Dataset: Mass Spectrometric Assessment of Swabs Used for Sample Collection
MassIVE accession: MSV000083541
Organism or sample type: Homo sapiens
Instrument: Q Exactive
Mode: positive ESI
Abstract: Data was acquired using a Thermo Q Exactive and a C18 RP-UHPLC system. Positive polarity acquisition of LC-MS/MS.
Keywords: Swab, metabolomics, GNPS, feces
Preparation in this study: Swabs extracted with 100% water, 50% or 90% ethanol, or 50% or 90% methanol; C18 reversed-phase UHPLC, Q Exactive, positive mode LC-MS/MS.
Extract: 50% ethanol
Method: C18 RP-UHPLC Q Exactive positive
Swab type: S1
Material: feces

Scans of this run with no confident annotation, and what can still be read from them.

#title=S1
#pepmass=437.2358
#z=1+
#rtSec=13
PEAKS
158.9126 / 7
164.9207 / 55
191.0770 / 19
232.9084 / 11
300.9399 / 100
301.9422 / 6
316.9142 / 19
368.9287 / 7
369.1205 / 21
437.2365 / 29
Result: Best ion formula, uncertain: C18H38NaO10+. This ion alone may not settle the call. Much of the strong signal is not assigned to this ion.

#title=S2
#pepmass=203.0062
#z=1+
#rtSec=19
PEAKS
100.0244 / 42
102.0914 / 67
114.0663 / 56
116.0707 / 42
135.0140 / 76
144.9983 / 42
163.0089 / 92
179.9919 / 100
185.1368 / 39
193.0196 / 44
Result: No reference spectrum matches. No formula scored well.

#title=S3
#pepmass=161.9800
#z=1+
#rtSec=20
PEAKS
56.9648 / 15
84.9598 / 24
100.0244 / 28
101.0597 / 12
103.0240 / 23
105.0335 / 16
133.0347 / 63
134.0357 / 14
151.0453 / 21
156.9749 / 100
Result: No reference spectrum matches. No formula scored well.

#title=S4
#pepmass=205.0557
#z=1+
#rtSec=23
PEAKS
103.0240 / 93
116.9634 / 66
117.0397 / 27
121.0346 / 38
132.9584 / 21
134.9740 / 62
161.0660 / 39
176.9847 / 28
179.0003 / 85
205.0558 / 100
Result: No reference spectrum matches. No formula scored well. Mass differences fit CO2 to 161.0660.

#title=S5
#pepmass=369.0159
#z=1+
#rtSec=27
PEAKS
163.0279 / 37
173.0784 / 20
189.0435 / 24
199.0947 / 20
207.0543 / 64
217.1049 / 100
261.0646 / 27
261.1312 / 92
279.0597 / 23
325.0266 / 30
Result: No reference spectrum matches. No formula scored well. Mass differences fit CO2 to 325.0266.

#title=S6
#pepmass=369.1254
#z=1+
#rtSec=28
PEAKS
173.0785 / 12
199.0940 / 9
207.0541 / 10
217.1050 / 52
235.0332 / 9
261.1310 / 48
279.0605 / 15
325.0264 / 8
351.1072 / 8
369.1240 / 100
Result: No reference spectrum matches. No formula scored well.

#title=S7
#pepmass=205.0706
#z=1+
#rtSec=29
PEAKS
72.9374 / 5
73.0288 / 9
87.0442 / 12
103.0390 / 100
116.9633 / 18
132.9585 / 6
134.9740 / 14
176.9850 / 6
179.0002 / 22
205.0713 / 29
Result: Possibly a dimer of the ion at 103.0390. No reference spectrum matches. Candidate ion formulas, none certain: C8H13O6+, score 0.29. Small ions: 103.0390 C4H7O3+, 87.0442 C4H7O2+, 73.0288 C3H5O2+.

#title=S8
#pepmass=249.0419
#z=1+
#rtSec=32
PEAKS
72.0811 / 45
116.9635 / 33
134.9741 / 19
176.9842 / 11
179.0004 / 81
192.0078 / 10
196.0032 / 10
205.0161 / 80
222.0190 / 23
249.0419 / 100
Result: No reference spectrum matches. Candidate ion formulas, none certain: C12H10ClN2O2+, score 0.59. If right, neutral C12H9ClN2O2, [M+H]+. If C12H10ClN2O2+: fragments: 205.0161 C10H6ClN2O+, 179.0004 C8H4ClN2O+.

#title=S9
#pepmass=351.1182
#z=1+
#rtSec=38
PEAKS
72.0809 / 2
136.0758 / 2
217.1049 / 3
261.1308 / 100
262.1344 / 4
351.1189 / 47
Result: Best ion formula, uncertain: C16H19N2O7+. This ion alone may not settle the call. Much of the strong signal is not assigned to this ion.

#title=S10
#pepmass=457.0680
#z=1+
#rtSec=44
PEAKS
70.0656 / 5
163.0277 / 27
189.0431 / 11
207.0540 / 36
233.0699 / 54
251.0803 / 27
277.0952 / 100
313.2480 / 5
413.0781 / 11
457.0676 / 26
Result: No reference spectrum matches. No formula scored well. Mass differences fit CO2 to 413.0781. Small ions: 70.0656 C4H8N+.

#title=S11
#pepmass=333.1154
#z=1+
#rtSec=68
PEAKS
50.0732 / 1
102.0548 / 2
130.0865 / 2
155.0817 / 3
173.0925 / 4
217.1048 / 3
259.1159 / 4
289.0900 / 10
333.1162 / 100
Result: Best ion formula, uncertain: C12H22NaO9+. A better scan would help confirm this.
Fragment ions: 333.1162 C12H22NaO9+ precursor; 289.0900 C10H18NaO8+ (loss of C2H4O); 259.1159 C10H20NaO6+ (loss of C2H2O3); 217.1048 C8H18NaO5+

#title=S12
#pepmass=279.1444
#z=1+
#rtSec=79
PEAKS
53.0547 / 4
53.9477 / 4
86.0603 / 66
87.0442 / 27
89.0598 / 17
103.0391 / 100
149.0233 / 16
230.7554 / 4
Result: Best ion formula, uncertain: C12H23O7+.
Fragment ions: 149.0233 C8H5O3+; 103.0391 C4H7O3+; 89.0598 C4H9O2+; 87.0442 C4H7O2+
Candidates for C12H22O7 [M+H]+, with the chance of each: 1,4,7,10,13,16-hexaoxacyclooctadecan-2-one, O=C1COCCOCCOCCOCCOCCO1 (0.43); not listed (0.57)

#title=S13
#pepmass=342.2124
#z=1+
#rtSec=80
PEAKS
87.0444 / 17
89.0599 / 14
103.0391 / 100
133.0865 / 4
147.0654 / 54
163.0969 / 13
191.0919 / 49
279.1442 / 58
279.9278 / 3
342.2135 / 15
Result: C14H32NO8+; most likely C14H28O8 as [M+NH4]+. No structure assigned.
Fragment ions: 342.2135 C14H32NO8+ precursor; 279.1442 C12H23O7+ (loss of C2H9NO); 163.0969 C7H15O4+; 147.0654 C6H11O4+; 103.0391 C4H7O3+; 89.0599 C4H9O2+; 87.0444 C4H7O2+
Candidates for C14H28O8 [M+NH4]+, with the chance of each: CCOC(=O)COCCOCCOCCOCCOCCO (0.07); CCOC(COCCOCCOCCOCC(=O)O)OCC (in silico) (0.05); not listed (0.88)

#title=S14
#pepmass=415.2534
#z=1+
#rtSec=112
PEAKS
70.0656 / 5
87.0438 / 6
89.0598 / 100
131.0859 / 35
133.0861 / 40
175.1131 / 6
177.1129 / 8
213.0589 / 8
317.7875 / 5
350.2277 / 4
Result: [M+H]+ of C18H38O10; probably Nonaethylene glycol, OCCOCCOCCOCCOCCOCCOCCOCCOCCO or a near isomer. Class: Organooxygen compounds.
Fragment ions: 131.0859 C10H11+; 89.0598 C4H9O2+; 87.0438 C4H7O2+
Candidates for C18H38O10 [M+H]+, with the chance of each: Nonaethylene glycol, OCCOCCOCCOCCOCCOCCOCCOCCOCCO (0.44); not listed (0.56)

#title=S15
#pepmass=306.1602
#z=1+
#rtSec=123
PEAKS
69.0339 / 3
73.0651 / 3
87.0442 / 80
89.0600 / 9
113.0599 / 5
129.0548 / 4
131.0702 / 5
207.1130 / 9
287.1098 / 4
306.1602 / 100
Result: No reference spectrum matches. No formula scored well. Small ions: 89.0600 C4H9O2+, 87.0442 C4H7O2+.
